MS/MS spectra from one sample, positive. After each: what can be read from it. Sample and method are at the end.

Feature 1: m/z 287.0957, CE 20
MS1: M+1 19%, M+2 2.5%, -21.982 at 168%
43.042;151 45.032;199 [C2H5O+] 55.053;634 [C4H7+] 57.057;188 60.043;158 [C2H6NO+] 70.062;312 72.080;394 [C4H10N+] 74.058;154 [C3H8NO+] 85.027;161 85.045;178 105.070;185 [C8H9+] 116.070;812 [C5H10NO2+] 123.052;473 [C4H8N2NaO+] 125.023;171 [C6H5O3+] 130.047;325 143.083;250 144.098;445 152.032;171 158.095;178 169.055;154 174.016;175 193.076;164 [C13H9N2+ (loss of H7NaO4)] 202.082;164 [C10H13NNaO2+ (loss of C3H3NO2)] 229.046;161 [C11H10NaO4+ (loss of C2H6N2)] 242.077;250 [C12H13NNaO3+ (loss of CH3NO)] 270.074;284 [C13H13NNaO4+ (loss of NH3)] 270.094;202 287.097;1000 [C13H16N2NaO4+ precursor].
Interpretation: Likely Phenylacetylglutamine, NC(=O)CCC(NC(=O)Cc1ccccc1)C(=O)O (C13H16N2O4, [M+Na]+). Another ion of the same compound would help confirm this. Confidence 0.85. RT = 7.1 min

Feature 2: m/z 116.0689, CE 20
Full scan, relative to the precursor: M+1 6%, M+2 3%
55.054;727 [C4H7+ (loss of CH3NO2)] 70.063;1000 [C4H8N+ (loss of CH2O2)] 103.867;164.
Interpretation: Tentative composition C5H10NO2+. Confidence 0.54. RT = 7.1 min.
Structure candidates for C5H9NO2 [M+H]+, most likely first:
  Proline, O=C(O)C1CCCN1 (0.30)
  something else (0.70)

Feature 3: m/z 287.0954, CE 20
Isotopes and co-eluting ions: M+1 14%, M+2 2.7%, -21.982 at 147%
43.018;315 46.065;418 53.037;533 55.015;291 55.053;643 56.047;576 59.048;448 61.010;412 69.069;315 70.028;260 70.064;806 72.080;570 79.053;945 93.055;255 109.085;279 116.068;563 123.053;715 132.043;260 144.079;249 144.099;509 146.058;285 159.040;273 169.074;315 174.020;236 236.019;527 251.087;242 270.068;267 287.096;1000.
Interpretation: Losses from the precursor: NH3 to 270.068. Fragments with one fitting formula: 116.068 C5H10NO2+, 72.080 C4H10N+, 70.064 C4H8N+, 70.028 C3H4NO+, 69.069 C5H9+, 59.048 C3H7O+, 56.047 C3H6N+, 55.053 C4H7+, 46.065 C2H8N+, 43.018 C2H3O+. Tentative formulas, best first: C8H16N4NaO6+, score 0.27. RT = 7.1 min

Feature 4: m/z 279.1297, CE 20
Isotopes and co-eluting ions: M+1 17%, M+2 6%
41.038;413 [C3H5+] 43.018;275 [C2H3O+] 44.049;153 [C2H6N+] 44.979;180 53.038;214 [C4H5+] 55.017;156 55.053;418 [C4H7+] 56.049;251 [C3H6N+] 60.044;415 [C2H6NO+] 67.053;296 69.070;341 [C5H9+] 74.005;225 82.065;505 [C5H8N+] 84.079;638 [C5H10N+] 100.075;167 [C5H10NO+] 120.011;370 122.059;540 134.095;418 135.944;169 146.094;394 148.110;569 162.087;167 [C8H13NNaO+] 163.121;214 175.120;1000 191.116;212 209.125;201 216.102;175 217.084;159 [C11H14NaO3+ (loss of CH6N2O)].
Interpretation: Tentative composition C12H20N2NaO4+. Another ion of the same compound would help confirm this. Confidence 0.54. RT = 7.1 min

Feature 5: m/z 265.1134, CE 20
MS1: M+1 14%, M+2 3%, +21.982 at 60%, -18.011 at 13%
41.038;53 [C3H5+] 44.024;21 45.032;25 56.049;33 57.052;26 83.060;62 [C4H7N2+] 84.043;224 [C4H6NO+] 85.026;18 86.095;29 91.052;241 [C7H7+ benzyl/tropylium] 101.068;22 102.053;86 [C4H8NO2+] 102.072;20 122.003;20 123.054;20 129.063;104 130.048;1000 [C5H8NO3+ from *C(CCC(N)=O)C(=O)O] 130.170;19 131.051;54 133.076;19 136.074;146 [C8H10NO+ from *NC(=O)Cc1ccccc1] 144.042;19 147.074;132 [C5H11N2O3+ from *NC(CCC(N)=O)C(=O)O] 161.103;34 169.055;20 189.053;26 248.089;31 265.111;37.
Interpretation: Likely Phenylacetylglutamine, NC(=O)CCC(NC(=O)Cc1ccccc1)C(=O)O (C13H16N2O4, [M+H]+). Confidence 0.88. RT = 7.1 min.
Structure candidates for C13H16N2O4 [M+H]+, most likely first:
  Phenylacetylglutamine, NC(=O)CCC(NC(=O)Cc1ccccc1)C(=O)O (0.88)
  something else (0.12)

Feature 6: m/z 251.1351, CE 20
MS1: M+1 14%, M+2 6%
41.037;558 [C3H5+] 43.018;571 [C2H3O+] 43.023;510 44.049;564 [C2H6N+] 45.033;463 [C2H5O+] 53.037;1000 [C4H5+] 55.053;531 [C4H7+] 56.047;517 67.054;313 [C5H7+] 68.046;578 69.031;381 81.067;361 82.063;456 [C5H8N+] 84.080;877 [C5H10N+] 86.064;313 120.079;551 [C8H10N+] 126.087;381 129.076;320 130.062;306 131.071;395 [C6H11O3+] 136.072;326 148.109;701 149.059;361 [C9H9O2+] 163.119;463 164.108;463 192.097;714 193.072;361 207.147;633 [C12H19N2O+ (loss of CO2)].
Interpretation: Tentatively COc1cc(C=CC(=O)NCCCN)ccc1O or a related isomer (C13H18N2O3, [M+H]+). A better scan would help confirm this. Confidence 0.50. RT = 7.1 min.
Structure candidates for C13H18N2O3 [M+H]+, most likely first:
  COc1cc(C=CC(=O)NCCCN)ccc1O (0.34)
  something else (0.66)

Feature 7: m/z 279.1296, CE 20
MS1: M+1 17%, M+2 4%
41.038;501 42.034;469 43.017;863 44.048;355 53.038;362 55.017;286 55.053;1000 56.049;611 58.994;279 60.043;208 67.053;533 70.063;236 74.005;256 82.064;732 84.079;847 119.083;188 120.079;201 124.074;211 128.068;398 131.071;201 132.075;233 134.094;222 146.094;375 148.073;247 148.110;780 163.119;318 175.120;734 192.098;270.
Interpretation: Fragments with one fitting formula: 84.079 C5H10N+, 70.063 C4H8N+, 60.043 C2H6NO+, 56.049 C3H6N+, 55.053 C4H7+, 55.017 C3H3O+, 44.048 C2H6N+, 43.017 C2H3O+, 42.034 C2H4N+, 41.038 C3H5+. RT = 7.1 min

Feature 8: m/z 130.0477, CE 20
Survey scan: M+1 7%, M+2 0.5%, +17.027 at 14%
41.037;794 [C3H5+ (loss of C2H3NO3)] 41.043;559 43.017;412 [C2H3O+ (loss of C3H5NO2)] 51.022;873 [C4H3+ (loss of CH5NO3)] 56.047;118 [C3H6N+ (loss of C2H2O3)] 56.057;373 57.072;608 57.927;88 84.043;1000 [C4H6NO+ (loss of CH2O2)] 84.052;343 84.948;167.
Interpretation: Ion C5H8NO3+, likely [M+H]+ of C5H7NO3; structure open. A better scan would help confirm this. Confidence 0.92. RT = 7.1 min.
Structure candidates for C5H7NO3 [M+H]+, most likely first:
  Pyroglutamic acid, O=C1CCC(C(=O)O)N1 (0.23)
  4-hydroxy-2,3-dihydro-1H-pyrrole-2-carboxylic acid, O=C(O)C1CC(O)=CN1 (0.10)
  3,6-dihydro-2H-oxazine-6-carboxylic acid, O=C(O)C1C=CCNO1 (0.06)
  6-oxa-1-azabicyclo[3.1.0]hexane-2-carboxylic acid, O=C(O)C1CCC2ON21 (0.03)
  2-amino-3-oxopent-4-enoic acid, C=CC(=O)C(N)C(=O)O (0.03)
  something else (0.55)

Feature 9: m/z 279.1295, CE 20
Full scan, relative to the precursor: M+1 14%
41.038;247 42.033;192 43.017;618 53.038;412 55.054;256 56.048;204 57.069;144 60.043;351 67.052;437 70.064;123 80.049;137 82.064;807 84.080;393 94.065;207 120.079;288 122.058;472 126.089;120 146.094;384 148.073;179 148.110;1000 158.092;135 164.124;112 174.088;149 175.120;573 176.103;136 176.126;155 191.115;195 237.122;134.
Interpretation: Fragments with one fitting formula: 84.080 C5H10N+, 70.064 C4H8N+, 60.043 C2H6NO+, 57.069 C4H9+, 56.048 C3H6N+, 55.054 C4H7+, 43.017 C2H3O+, 42.033 C2H4N+, 41.038 C3H5+. Tentative formulas, best first: C14H19N2O4+, score 0.14. RT = 7.1 min

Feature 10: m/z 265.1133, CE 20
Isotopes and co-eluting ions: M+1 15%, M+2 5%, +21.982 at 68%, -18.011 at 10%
41.039;28 56.048;89 [C3H6N+] 59.048;31 68.057;30 72.080;33 81.034;24 83.059;171 [C4H7N2+] 84.042;258 [C4H6NO+] 91.053;227 [C7H7+ benzyl/tropylium] 95.012;22 102.057;24 129.064;106 [C5H9N2O2+] 129.994;42 130.048;1000 [C5H8NO3+ from *C(CCC(N)=O)C(=O)O] 131.052;135 136.073;170 [C8H10NO+ from *NC(=O)Cc1ccccc1] 137.078;32 140.068;29 143.070;34 146.082;38 147.075;166 [C5H11N2O3+ from *NC(CCC(N)=O)C(=O)O] 148.078;23 169.057;36 172.073;27 192.031;27 202.083;25 206.116;28 265.111;52.
Interpretation: Likely Phenylacetylglutamine, NC(=O)CCC(NC(=O)Cc1ccccc1)C(=O)O (C13H16N2O4, [M+H]+). Confidence 0.88. RT = 7.1 min.
Structure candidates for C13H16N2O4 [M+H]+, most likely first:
  Phenylacetylglutamine, NC(=O)CCC(NC(=O)Cc1ccccc1)C(=O)O (0.88)
  something else (0.12)

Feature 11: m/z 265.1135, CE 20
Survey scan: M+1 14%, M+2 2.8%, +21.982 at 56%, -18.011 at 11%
43.018;21 56.049;18 83.059;56 [C4H7N2+] 84.043;206 [C4H6NO+] 85.048;36 86.031;26 91.052;92 [C7H7+ benzyl/tropylium] 91.070;29 101.071;25 122.076;20 129.050;24 129.066;70 [C5H9N2O2+] 130.048;1000 [C5H8NO3+ from *C(CCC(N)=O)C(=O)O] 130.073;17 131.051;39 132.052;21 132.066;18 136.074;164 [C8H10NO+ from *NC(=O)Cc1ccccc1] 137.077;26 147.075;107 [C5H11N2O3+ from *NC(CCC(N)=O)C(=O)O] 148.072;27 151.121;22 159.079;17 161.103;24 178.130;26 219.116;16 248.128;20 265.112;25.
Interpretation: Likely Phenylacetylglutamine, NC(=O)CCC(NC(=O)Cc1ccccc1)C(=O)O (C13H16N2O4, [M+H]+). Confidence 0.88. RT = 7.1 min.
Structure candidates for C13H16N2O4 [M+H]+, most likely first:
  Phenylacetylglutamine, NC(=O)CCC(NC(=O)Cc1ccccc1)C(=O)O (0.88)
  something else (0.12)

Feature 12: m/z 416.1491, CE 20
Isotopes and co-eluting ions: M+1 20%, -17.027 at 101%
43.017;105 [C2H3O+] 43.023;58 56.048;49 103.052;60 [C8H7+] 110.021;37 117.067;48 128.069;39 131.047;424 [C9H7O+] 131.072;37 132.051;137 137.058;190 [C8H9O2+] 141.015;36 145.061;77 155.080;37 163.073;242 [C10H11O2+] 164.076;79 168.074;38 173.069;42 175.038;39 177.115;39 178.083;43 205.081;86 207.063;55 [C11H11O4+] 223.093;1000 [C12H15O4+] 223.126;50 224.095;111 236.100;48 262.098;40.
Interpretation: Ion C18H26NO10+, likely [M+NH4]+ of C18H22O10; structure open. A better scan would help confirm this. Confidence 0.91. RT = 7.1 min.
Structure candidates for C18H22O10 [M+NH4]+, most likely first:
  COc1cc(CC2CCC(=O)O2)ccc1OC1OC(C(=O)O)C(O)C(O)C1O (0.22)
  COc1ccc(CC2CCC(=O)O2)cc1OC1OC(C(=O)O)C(O)C(O)C1O (0.07)
  something else (0.71)

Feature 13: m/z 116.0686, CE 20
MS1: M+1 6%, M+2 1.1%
48.043;61 [CH6NO+ (loss of C4H4O)] 56.018;61 63.022;605 [C5H3+ (loss of 2 H2O + NH3)] 70.064;1000 [C4H8N+ (loss of CH2O2)] 82.013;61 100.136;61 112.914;61.
Interpretation: Composition C5H10NO2+; not identified further. A better scan would help confirm this. Confidence 0.98. RT = 7.1 min.
Structure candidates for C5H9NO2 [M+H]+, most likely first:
  Proline, O=C(O)C1CCCN1 (0.23)
  Allylglycine, C=CCC(N)C(=O)O (0.04)
  something else (0.73)

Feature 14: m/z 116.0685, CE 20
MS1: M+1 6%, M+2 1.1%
47.991;628 55.053;352 [C4H7+ (loss of CH3NO2)] 63.022;1000 [C5H3+ (loss of 2 H2O + NH3)] 70.063;152 107.942;86 108.942;86.
Interpretation: Composition C5H10NO2+; not identified further. A better scan would help confirm this. Confidence 0.93. RT = 7.1 min

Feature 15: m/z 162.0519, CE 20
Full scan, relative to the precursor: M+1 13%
51.021;1000 [C4H3+] 53.037;542 [C4H5+] 65.037;558 [C5H5+ (loss of C4H3NO2)] 69.034;567 [C4H5O+ (loss of C5H3NO)] 81.936;75 100.017;533 102.020;75 132.065;75 138.159;75 143.961;75 162.053;258 [C9H8NO2+ precursor].
Interpretation: Tentative composition C9H8NO2+. A better scan would help confirm this. Confidence 0.73. RT = 7.1 min

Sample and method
Organism or sample type: Homo sapiens
Mass spectrometer: Bruker TIMS tof MS
Sample metadata: extract: untreated raw urine; material: urine; factor: Metabolite peak Area; sample source: Urine; chromatography: Reversed phase; Bruker Intensity Solo 1.8 C18-2 (2.1 × 100 mm 1.8 μm 90 Å)
Title: Evaluation of FASP protocol for a mass spectrometry based multiomics analysis of urine sample
